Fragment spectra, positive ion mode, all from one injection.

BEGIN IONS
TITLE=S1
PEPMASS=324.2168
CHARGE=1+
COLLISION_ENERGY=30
149.0233 100 C8H5O3+
205.0859 16
217.6915 4
127.6737 2
END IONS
Likely formula C18H26O4 ([M+NH4]+, ion C18H30NO4+). Estimated probability 0.98. Retention 244 s.
Candidates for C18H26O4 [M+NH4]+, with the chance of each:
- 0.18 1-O-butyl 2-O-hexyl benzene-1,2-dicarboxylate, CCCCCCOC(=O)c1ccccc1C(=O)OCCCC
- 0.82 not listed

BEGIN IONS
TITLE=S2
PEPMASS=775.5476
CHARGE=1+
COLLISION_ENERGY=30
339.2892 100 C21H39O3+
83.0855 7 C6H11+
95.0856 6 C7H11+
81.0699 6 C6H9+
97.1014 5 C7H13+
121.1012 5 C9H13+
135.1170 4 C10H15+
109.1012 4
93.0700 3
111.1169 3
149.1324 3
265.2527 2
107.0856 2
603.5291 2
71.0854 1
79.0540 1
123.1166 1
97.0650 1
247.2421 1
163.1475 1
END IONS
Likely formula C42H79O10P ([M+H]+, ion C42H80O10P+). Estimated probability 0.78. Retention 276 s.

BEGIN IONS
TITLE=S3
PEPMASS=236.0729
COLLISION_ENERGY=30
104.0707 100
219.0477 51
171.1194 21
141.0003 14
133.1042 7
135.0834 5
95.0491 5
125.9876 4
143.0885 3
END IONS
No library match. No formula scored well. Small ions: 104.0707 C4H10NO2+, 95.0491 C6H7O+. Retention 240 s.

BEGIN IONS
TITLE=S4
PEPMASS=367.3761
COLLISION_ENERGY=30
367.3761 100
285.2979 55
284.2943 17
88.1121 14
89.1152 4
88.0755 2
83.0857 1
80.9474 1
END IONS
The ion is C24H48NO+. The selected precursor is its M+1 isotope peak. Retention 239 s.

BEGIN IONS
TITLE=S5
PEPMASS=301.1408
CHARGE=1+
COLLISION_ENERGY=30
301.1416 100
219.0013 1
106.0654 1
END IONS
The ion is C16H22NaO4+. Another ion of the same compound would help confirm this. Retention 275 s.

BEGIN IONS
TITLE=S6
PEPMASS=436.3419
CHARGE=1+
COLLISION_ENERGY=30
149.0233 100 C8H5O3+
167.0338 23 C8H7O4+
71.0856 16 C5H11+
219.0177 5
218.9977 3
145.8660 2
210.9485 2
END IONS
Likely formula C26H42O4 ([M+NH4]+, ion C26H46NO4+). Estimated probability 0.93. Retention 271 s.
Candidates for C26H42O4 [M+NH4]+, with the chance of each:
- 0.11 Dinonyl phthalate, CCCCCCCCCOC(=O)c1ccccc1C(=O)OCCCCCCCCC
- 0.05 Octyl decyl phthalate, CCCCCCCCCCOC(=O)c1ccccc1C(=O)OCCCCCCCC
- 0.04 1-O-heptyl 2-O-undecyl benzene-1,2-dicarboxylate, CCCCCCCCCCCOC(=O)c1ccccc1C(=O)OCCCCCCC
- 0.03 bis(2-ethylheptyl) benzene-1,2-dicarboxylate, CCCCCC(CC)COC(=O)c1ccccc1C(=O)OCC(CC)CCCCC
- 0.77 not listed

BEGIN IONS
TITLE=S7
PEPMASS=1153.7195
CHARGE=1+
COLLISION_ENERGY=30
264.2683 100 C18H34N+
520.5082 30
282.2792 11 C18H36NO+
252.2685 10 C17H34N+
682.5606 10 C40H76NO7+
274.0921 8 C11H16NO7+
502.4966 7
844.6140 5 C46H86NO12+
167.0337 3
292.1025 3
256.2633 2
121.0283 2
1135.7061 2
490.4968 2
504.5138 1
214.0354 1
END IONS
[M+H]+ of C57H104N2O21; a weak lead is GM3 d18:1/16:0, CCCCCCCCCCCCCC=CC(O)C(COC1OC(CO)C(OC2OC(CO)C(O)C(OC3(C(=O)O)CC(O)C(NC(C)=O)C(C(O)C(O)CO)O3)C2O)C(O)C1O)NC(=O)CCCCCCCCCCCCCCC or something close to it. Class: Sphingolipids. Estimated probability 0.67. Retention 243 s.
Candidates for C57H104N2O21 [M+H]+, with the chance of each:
- 0.67 GM3 d18:1/16:0, CCCCCCCCCCCCCC=CC(O)C(COC1OC(CO)C(OC2OC(CO)C(O)C(OC3(C(=O)O)CC(O)C(NC(C)=O)C(C(O)C(O)CO)O3)C2O)C(O)C1O)NC(=O)CCCCCCCCCCCCCCC
- 0.33 not listed

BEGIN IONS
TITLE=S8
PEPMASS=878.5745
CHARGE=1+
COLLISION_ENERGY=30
601.5186 100 C39H69O4+
81.0698 15 C6H9+
95.0856 14 C7H11+
146.9812 6
121.1005 5 C9H13+
86.0963 5
109.1008 3
83.0854 3
135.1168 3
601.6292 3
123.1164 3
97.1014 3
695.4990 3
93.0699 2
79.0541 2
819.4866 2
163.1477 2
339.2866 2
265.2532 2
696.0742 2
263.2389 2
218.9975 2
111.1164 2
284.0198 1
72.0368 1
159.9302 1
752.2499 1
142.9845 1
END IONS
Likely formula C45H81O13P ([M+NH4]+, ion C45H85NO13P+). Estimated probability 0.73. Retention 265 s.

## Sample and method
Organism: Homo sapiens
Mass spectrometer: Thermo Q Exactive HF hybrid Orbitrap
Sample: time: 12 days; mass range: lowmz; genotype: wild type; material: iPSC-derived cardiomyocytes; method: reversed phase C18, positive mode; treatment: fatty acid supplementation
Dataset: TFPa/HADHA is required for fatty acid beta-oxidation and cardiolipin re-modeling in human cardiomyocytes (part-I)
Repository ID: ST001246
